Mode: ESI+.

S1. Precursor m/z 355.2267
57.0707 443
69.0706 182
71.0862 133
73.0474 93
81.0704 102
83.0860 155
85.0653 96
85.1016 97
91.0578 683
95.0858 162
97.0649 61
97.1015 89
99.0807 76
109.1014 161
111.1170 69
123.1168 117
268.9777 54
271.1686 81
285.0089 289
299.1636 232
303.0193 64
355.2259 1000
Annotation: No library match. No confident formula. By mass alone: 111.1170 C8H15+, 109.1014 C8H13+, 99.0807 C6H11O+, 97.1015 C7H13+, 97.0649 C6H9O+, 95.0858 C7H11+, 85.1016 C6H13+, 85.0653 C5H9O+, 83.0860 C6H11+, 81.0704 C6H9+, 71.0862 C5H11+, 69.0706 C5H9+. The spectrum may be mixed. Eluted at 13.5 min. Energy setting: 30.

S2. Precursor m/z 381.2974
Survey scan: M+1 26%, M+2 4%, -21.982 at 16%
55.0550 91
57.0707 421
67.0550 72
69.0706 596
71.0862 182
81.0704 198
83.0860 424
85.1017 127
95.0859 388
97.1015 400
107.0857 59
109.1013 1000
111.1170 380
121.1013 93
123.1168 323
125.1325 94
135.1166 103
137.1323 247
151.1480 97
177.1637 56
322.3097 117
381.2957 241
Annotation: Tentatively the lipid MG 18:0 (C21H42O4, [M+Na]+). Eluted at 13.5 min. Energy setting: 30.
Peak formulas, by exact mass: m/z 381.2957 C21H42NaO4+ (precursor); m/z 177.1637 C13H21+; m/z 151.1480 C11H19+; m/z 137.1323 C10H17+; m/z 135.1166 C10H15+; m/z 125.1325 C9H17+; m/z 121.1013 C9H13+; m/z 111.1170 C8H15+; m/z 109.1013 C8H13+; m/z 107.0857 C8H11+; m/z 97.1015 C7H13+; m/z 95.0859 C7H11+; m/z 85.1017 C6H13+; m/z 83.0860 C6H11+; m/z 81.0704 C6H9+; m/z 71.0862 C5H11+; m/z 69.0706 C5H9+; m/z 67.0550 C5H7+; m/z 57.0707 C4H9+; m/z 55.0550 C4H7+

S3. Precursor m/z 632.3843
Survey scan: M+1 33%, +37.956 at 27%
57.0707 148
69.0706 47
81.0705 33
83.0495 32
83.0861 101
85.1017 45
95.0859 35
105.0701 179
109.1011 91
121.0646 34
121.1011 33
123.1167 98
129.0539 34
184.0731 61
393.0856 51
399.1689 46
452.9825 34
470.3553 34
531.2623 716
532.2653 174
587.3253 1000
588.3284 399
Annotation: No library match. No confident formula. By mass alone: 109.1011 C8H13+, 105.0701 C8H9+, 83.0861 C6H11+. Eluted at 13.5 min. Energy setting: 30.

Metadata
Species: Cricetulus griseus
Instrument: Thermo Q Exactive Orbitrap
Sample: material: Golgi membrane from CHO cells; extract: acidified chloroform/methanol (1:2); chromatography: Reversed phase; ACQUITY BEH C8 column (2.1 × 100 mm, 1.7 µm); Golgi membrane sample
Study: Analysis of short chain phosphatidylcholine (PC) on the Golgi membrane
Accession: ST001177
